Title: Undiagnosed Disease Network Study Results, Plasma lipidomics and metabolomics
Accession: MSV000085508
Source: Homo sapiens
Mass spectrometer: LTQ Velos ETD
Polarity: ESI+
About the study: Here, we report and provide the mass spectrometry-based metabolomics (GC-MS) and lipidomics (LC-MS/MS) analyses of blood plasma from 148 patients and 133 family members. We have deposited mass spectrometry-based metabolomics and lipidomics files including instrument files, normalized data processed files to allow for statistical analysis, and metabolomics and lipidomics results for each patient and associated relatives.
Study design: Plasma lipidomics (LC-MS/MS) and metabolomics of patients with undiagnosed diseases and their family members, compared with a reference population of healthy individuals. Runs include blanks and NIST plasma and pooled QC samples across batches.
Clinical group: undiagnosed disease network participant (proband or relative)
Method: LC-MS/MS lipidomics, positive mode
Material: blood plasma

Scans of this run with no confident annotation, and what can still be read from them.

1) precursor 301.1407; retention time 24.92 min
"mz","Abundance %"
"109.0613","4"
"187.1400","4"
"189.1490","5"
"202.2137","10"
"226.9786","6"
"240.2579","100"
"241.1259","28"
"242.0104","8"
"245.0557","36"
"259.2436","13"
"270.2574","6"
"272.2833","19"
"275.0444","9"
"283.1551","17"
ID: Composition C16H22NaO4+; not identified further. Another ion of the same compound would help confirm this. Some main peaks are unassigned, so the spectrum may be mixed.

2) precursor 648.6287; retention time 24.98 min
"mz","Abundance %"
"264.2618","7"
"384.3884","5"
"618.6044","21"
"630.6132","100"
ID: Composition C42H82NO3+; not identified further. A better scan would help confirm this.

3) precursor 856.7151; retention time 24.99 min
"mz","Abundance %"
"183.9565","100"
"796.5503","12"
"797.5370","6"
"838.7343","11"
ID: Best ion formula, uncertain: C50H99NO7P+. A better scan would help confirm this.

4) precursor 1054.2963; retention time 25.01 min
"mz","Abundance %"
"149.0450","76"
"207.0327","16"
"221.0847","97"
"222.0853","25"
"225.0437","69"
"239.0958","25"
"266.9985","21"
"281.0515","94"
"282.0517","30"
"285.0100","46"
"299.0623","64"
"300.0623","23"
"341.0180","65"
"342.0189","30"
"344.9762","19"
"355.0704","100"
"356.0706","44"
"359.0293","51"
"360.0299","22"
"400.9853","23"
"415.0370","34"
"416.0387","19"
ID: Low-mass fragments fit 149.0450 C5H9O5+.

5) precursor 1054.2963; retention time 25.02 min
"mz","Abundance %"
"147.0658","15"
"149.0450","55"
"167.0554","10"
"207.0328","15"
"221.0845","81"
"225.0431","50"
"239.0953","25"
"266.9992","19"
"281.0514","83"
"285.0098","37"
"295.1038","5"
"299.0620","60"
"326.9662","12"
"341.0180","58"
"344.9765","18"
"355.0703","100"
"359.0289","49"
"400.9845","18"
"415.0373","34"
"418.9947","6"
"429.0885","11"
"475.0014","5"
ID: Low-mass fragments fit 149.0450 C5H9O5+, 147.0658 C6H11O4+.

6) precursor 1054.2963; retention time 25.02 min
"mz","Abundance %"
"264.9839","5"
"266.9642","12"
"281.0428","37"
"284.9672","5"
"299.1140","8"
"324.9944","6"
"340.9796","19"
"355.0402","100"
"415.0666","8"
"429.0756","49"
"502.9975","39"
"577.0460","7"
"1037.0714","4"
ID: Likely siloxane background ion. A better scan would help confirm this. Estimated probability 0.93.

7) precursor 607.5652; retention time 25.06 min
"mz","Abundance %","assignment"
"95.0854","47","C7H11+"
"97.1010","22","C7H13+"
"109.1012","36","C8H13+"
"111.1169","15","C8H15+"
"123.1169","20","C9H15+"
"125.1326","2","C9H17+"
"137.1326","10","C10H17+"
"151.1481","4","C11H19+"
"249.2579","5","C18H33+"
"267.2686","17","C18H35O+"
"439.2036","2",""
"495.2665","6",""
"607.5659","100","C39H75O4+ precursor"
ID: Composition C39H75O4+; not identified further. Likely class: Glycerolipids. Estimated probability 1.00.

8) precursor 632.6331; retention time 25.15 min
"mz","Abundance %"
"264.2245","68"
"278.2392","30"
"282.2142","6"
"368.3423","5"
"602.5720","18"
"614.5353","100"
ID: Composition C42H82NO2+; not identified further. A better scan would help confirm this. Some main peaks are unassigned, so the spectrum may be mixed.

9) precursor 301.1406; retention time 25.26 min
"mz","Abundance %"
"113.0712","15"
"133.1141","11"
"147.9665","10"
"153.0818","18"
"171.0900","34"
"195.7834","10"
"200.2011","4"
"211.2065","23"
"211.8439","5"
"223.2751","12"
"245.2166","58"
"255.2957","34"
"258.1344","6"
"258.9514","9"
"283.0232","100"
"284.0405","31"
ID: Composition C16H22NaO4+; not identified further. Another ion of the same compound would help confirm this. Some main peaks are unassigned, so the spectrum may be mixed.

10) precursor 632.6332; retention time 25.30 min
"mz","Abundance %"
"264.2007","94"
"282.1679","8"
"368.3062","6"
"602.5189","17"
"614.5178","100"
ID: Likely inorganic or metal-containing ion. A better scan would help confirm this. Estimated probability 0.78.

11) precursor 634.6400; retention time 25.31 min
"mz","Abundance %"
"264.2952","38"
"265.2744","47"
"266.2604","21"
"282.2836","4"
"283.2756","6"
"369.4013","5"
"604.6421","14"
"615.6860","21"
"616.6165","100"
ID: A weak lead: Cer 42:1;O2, C42H83NO3, [M+H-H2O]+. What was isolated is the M+2 isotope of that ion. Estimated probability 0.53.

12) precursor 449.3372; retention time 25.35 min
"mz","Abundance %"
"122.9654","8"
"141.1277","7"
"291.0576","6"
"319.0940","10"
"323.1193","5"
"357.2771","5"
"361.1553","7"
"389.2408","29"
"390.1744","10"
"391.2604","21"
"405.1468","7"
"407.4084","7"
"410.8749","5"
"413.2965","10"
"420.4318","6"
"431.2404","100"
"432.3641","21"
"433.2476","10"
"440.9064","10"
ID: Best ion formula, uncertain: C26H45N2O4+. A better scan would help confirm this. Some main peaks are unassigned, so the spectrum may be mixed.

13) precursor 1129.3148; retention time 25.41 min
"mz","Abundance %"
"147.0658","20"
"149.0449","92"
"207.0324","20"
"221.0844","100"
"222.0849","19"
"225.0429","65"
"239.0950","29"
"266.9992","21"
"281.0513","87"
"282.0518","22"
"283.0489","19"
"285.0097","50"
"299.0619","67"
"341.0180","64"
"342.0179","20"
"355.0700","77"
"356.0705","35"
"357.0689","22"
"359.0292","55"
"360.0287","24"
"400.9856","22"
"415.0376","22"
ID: Low-mass fragments fit 149.0449 C5H9O5+, 147.0658 C6H11O4+.

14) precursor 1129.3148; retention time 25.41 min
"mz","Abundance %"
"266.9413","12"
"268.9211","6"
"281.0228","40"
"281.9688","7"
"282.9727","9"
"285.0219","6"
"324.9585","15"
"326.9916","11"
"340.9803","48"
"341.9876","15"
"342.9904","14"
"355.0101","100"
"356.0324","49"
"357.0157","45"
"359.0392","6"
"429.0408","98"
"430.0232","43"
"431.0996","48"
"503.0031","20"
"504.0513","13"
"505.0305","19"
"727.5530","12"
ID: Likely siloxane background ion. A better scan would help confirm this. Estimated probability 0.93.

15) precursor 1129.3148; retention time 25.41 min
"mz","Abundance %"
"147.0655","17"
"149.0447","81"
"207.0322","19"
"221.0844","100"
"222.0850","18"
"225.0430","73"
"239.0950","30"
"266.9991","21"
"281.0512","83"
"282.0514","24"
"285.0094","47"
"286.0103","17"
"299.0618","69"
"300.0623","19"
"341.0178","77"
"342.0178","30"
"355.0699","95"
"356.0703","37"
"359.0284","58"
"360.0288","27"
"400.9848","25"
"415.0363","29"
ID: Low-mass fragments fit 149.0447 C5H9O5+, 147.0655 C6H11O4+.

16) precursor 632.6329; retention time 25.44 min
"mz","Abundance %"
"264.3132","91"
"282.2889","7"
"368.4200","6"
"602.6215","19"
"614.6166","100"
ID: Best ion formula, uncertain: C42H82NO2+. A better scan would help confirm this.

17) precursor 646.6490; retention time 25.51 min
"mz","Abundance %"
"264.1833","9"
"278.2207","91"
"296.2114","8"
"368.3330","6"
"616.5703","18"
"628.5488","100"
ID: Composition C43H84NO2+; not identified further. A better scan would help confirm this. Some main peaks are unassigned, so the spectrum may be mixed.

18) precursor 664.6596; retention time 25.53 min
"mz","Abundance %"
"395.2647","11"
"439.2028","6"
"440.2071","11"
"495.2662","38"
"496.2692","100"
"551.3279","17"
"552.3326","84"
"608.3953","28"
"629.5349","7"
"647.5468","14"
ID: Best ion formula, uncertain: C43H86NO3+. Some main peaks are unassigned, so the spectrum may be mixed.

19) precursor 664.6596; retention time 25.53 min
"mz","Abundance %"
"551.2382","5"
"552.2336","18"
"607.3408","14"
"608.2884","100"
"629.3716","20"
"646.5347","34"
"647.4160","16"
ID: Best ion formula, uncertain: C43H86NO3+. A better scan would help confirm this. Some main peaks are unassigned, so the spectrum may be mixed.

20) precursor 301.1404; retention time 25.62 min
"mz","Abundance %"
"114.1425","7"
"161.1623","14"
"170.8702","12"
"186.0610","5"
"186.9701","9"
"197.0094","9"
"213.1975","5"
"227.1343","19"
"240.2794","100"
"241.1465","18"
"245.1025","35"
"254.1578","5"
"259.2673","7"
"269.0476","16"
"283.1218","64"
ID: Best ion formula, uncertain: C16H22NaO4+. A better scan would help confirm this. Some main peaks are unassigned, so the spectrum may be mixed.

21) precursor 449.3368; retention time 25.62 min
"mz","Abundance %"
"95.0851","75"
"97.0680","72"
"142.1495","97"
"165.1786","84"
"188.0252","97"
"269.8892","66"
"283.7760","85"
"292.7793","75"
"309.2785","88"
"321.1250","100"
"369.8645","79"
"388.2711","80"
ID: Best ion formula, uncertain: C26H45N2O4+. A better scan would help confirm this.

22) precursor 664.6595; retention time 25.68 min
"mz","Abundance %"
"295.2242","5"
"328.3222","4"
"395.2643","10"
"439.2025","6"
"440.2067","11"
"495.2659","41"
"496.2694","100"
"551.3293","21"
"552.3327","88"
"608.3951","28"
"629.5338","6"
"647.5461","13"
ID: Best ion formula, uncertain: C43H86NO3+. Some main peaks are unassigned, so the spectrum may be mixed.
